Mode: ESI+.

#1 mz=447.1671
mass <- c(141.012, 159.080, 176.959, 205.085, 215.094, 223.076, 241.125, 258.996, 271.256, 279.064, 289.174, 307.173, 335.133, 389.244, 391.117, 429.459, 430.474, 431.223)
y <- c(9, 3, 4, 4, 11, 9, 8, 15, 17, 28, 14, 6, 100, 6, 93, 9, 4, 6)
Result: Formula candidates: C21H27N4O5S+ (65% of fragment height). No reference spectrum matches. RT 17.3 min.

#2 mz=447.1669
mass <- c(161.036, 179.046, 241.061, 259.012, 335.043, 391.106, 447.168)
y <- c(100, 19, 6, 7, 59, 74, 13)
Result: Losses from the precursor: C4H8 to 391.106. Formula candidates: C20H33O7P2+ (100% of fragment height). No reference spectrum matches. RT 16.0 min.

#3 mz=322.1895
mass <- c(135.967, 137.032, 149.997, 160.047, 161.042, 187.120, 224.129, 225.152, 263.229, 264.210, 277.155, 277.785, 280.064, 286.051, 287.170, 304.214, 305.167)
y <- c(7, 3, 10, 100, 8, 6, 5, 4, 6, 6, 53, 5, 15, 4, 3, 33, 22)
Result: Composition C20H24N3O+; not identified further. This scan alone may not settle the call. Some main peaks are unassigned, so the spectrum may be mixed. RT 6.1 min.

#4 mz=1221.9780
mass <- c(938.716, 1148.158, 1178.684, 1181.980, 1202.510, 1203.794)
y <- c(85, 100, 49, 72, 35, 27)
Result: Tentative composition C75H134N2O8P+. RT 2.4 min.

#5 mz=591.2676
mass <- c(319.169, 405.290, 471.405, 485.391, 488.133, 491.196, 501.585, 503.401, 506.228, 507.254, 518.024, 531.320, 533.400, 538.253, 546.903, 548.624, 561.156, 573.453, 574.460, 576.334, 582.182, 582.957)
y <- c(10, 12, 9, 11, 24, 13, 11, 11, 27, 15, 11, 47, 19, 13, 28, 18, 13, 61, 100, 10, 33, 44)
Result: Tentative composition C36H40NaO6+. This ion alone may not settle the call. RT 14.2 min.

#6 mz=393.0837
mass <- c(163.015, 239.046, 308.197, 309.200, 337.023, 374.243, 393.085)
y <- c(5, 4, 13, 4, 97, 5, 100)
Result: Losses from the precursor: C4H8 to 337.023. Formula candidates: C15H23O8P2+ (67% of fragment height). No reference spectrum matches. RT 12.3 min.

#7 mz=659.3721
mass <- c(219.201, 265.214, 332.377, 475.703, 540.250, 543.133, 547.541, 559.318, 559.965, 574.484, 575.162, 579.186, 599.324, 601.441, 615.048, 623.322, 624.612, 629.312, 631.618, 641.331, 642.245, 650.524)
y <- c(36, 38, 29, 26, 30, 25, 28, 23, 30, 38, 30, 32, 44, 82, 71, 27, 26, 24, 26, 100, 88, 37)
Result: Tentative composition C35H56NaO10+. Some main peaks are unassigned, so the spectrum may be mixed. RT 10.6 min.

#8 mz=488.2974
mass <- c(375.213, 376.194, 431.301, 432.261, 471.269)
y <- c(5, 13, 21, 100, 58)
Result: Tentative composition C29H44O4P+. The selected precursor is its M+1 isotope peak. RT 14.1 min.

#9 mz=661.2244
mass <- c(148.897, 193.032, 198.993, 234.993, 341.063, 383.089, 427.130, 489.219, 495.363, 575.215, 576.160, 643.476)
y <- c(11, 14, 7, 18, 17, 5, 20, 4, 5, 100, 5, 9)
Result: Tentative composition C36H37O12+. This scan alone may not settle the call. RT 16.6 min.

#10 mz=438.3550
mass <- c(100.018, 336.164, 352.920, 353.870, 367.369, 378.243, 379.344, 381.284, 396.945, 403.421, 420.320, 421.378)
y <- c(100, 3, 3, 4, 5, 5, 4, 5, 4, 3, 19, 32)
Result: Tentative composition C26H48NO4+. Estimated probability 0.84. RT 15.5 min.

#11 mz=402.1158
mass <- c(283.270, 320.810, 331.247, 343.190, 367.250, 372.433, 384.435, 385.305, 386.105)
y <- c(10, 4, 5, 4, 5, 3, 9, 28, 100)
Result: Tentative composition C20H20NO8+. This scan alone may not settle the call. Some main peaks are unassigned, so the spectrum may be mixed. RT 8.6 min.

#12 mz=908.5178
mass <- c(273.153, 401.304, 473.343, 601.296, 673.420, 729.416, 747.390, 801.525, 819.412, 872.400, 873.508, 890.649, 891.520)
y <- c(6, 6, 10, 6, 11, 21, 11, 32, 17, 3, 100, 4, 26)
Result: Tentative composition C44H78NO18+. This scan alone may not settle the call. Estimated probability 0.73. RT 8.6 min.
Annotated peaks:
891.520 C44H77NO17+•
873.508 C44H75NO16+•
801.525 C42H75NO13+•
729.416 C41H61O11+
401.304 C26H41O3+

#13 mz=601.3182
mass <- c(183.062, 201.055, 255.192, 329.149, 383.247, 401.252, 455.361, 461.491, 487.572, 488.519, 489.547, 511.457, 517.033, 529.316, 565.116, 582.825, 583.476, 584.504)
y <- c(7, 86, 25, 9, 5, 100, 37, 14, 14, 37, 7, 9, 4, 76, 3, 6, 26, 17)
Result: Composition C30H49O12+; not identified further. This scan alone may not settle the call. Some main peaks are unassigned, so the spectrum may be mixed. RT 11.1 min.

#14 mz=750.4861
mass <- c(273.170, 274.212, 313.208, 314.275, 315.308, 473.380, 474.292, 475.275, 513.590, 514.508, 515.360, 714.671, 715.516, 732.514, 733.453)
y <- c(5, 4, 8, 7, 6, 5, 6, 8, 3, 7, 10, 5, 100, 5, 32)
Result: Tentative composition C38H70NO13+. The selected precursor is its M+2 isotope peak. RT 19.1 min.

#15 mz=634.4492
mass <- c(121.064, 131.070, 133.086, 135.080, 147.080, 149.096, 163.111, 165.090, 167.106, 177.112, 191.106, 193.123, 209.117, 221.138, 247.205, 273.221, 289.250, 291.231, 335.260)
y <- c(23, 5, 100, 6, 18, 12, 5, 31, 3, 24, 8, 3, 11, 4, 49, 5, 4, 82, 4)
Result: [M+NH4]+ of C33H60O10; best candidate, uncertain: Nonoxynol-9, CCCCCCCCCc1ccc(OCCOCCOCCOCCOCCOCCOCCOCCOCCO)cc1. Class: Phenol ethers. Estimated probability 0.52. RT 16.5 min.
Structure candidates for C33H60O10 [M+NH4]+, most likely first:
Nonoxynol-9, CCCCCCCCCc1ccc(OCCOCCOCCOCCOCCOCCOCCOCCOCCO)cc1 (52%)
CCC(C)CCC(CC)c1ccc(OCCOCCOCCOCCOCCOCCOCCOCCOCCO)cc1 (7%)
CCC(C)CC(C)(CC)c1ccc(OCCOCCOCCOCCOCCOCCOCCOCCOCCO)cc1 (6%)
CCCCCCC(C)(C)c1ccc(OCCOCCOCCOCCOCCOCCOCCOCCOCCO)cc1 (5%)
not listed (30%)
Annotated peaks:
291.231 C19H31O2+
273.221 C19H29O+
247.205 C17H27O+
209.117 C12H17O3+
191.106 C12H15O2+
177.112 C8H17O4+
165.090 C10H13O2+
163.111 C11H15O+
149.096 C10H13O+
147.080 C10H11O+
135.080 C9H11O+
133.086 C6H13O3+
131.070 C6H11O3+
121.064 C8H9O+

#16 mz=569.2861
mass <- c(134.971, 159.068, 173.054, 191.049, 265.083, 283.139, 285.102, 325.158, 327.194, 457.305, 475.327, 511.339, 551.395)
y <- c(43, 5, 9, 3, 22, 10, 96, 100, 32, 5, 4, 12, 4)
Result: Tentative composition C36H41O6+. This scan alone may not settle the call. Some main peaks are unassigned, so the spectrum may be mixed. RT 12.9 min.

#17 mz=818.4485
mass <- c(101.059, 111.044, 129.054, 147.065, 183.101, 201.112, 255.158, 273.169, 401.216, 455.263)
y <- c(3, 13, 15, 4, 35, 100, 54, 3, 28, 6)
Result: [M+NH4]+ of C40H64O16; best candidate, uncertain: O=C1CCCCC(=O)OCCCCOC(=O)CCCCC(=O)OCCCCOC(=O)CCCCC(=O)OCCCCOC(=O)CCCCC(=O)OCCCCO1. Estimated probability 0.61. RT 13.1 min.
Structure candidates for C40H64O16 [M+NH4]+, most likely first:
O=C1CCCCC(=O)OCCCCOC(=O)CCCCC(=O)OCCCCOC(=O)CCCCC(=O)OCCCCOC(=O)CCCCC(=O)OCCCCO1 (61%)
not listed (39%)
Annotated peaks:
455.263 C24H39O8+
401.216 C20H33O8+
255.158 C14H23O4+
201.112 C10H17O4+
183.101 C10H15O3+
129.054 C6H9O3+
111.044 C6H7O2+

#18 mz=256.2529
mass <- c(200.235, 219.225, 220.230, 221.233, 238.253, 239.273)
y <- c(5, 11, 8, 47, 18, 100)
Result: Tentative composition C16H32NO+. The selected precursor is its M+2 isotope peak. RT 21.1 min.

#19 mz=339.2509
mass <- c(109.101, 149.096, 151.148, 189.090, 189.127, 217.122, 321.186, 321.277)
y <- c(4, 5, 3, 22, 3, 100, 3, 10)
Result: Tentative composition C20H35O4+. Some main peaks are unassigned, so the spectrum may be mixed. RT 15.0 min.

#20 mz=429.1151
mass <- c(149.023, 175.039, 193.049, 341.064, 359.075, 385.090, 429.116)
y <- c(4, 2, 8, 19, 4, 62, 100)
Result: Composition C22H21O9+; not identified further. Class: Carboxylic acids and derivatives. This scan alone may not settle the call. Estimated probability 0.93. RT 7.3 min.
Annotated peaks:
429.116 precursor
385.090 C20H17O8+ (loss of C2H4O)
359.075 C18H15O8+ (loss of C4H6O)
341.064 C18H13O7+ (loss of C4H8O2)
193.049 C10H9O4+
149.023 C8H5O3+

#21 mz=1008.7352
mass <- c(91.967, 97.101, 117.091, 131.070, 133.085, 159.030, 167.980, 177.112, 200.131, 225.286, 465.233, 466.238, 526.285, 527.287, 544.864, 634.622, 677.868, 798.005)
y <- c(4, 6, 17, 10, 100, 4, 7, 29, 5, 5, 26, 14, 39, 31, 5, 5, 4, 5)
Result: By mass alone: 133.085 C6H13O3+, 131.070 C6H11O3+, 117.091 C6H13O2+, 97.101 C7H13+. Possible markers: 133.085 (polyethylene glycol unit). No confident formula. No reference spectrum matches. RT 24.4 min.

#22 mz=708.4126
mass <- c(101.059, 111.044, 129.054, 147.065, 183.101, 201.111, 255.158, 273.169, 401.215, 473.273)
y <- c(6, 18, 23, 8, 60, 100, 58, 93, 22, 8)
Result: C34H62NO14+; most likely C34H58O14 as [M+NH4]+. No structure assigned. Estimated probability 0.87. RT 8.1 min.
Annotated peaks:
473.273 C24H41O9+
401.215 C20H33O8+
273.169 C14H25O5+
255.158 C14H23O4+
201.111 C10H17O4+
183.101 C10H15O3+
147.065 C6H11O4+
129.054 C6H9O3+
111.044 C6H7O2+
101.059 C5H9O2+

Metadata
Organism or sample type: Homo sapiens
Mass spectrometer: LTQ Orbitrap Velos
Preparation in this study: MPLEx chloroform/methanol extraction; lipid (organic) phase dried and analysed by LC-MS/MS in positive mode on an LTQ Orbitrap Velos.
Method: lipidomics, positive mode
Material: Calu-3 2B4 cells
Treatment: mock infection
Time: 24 hours
Title: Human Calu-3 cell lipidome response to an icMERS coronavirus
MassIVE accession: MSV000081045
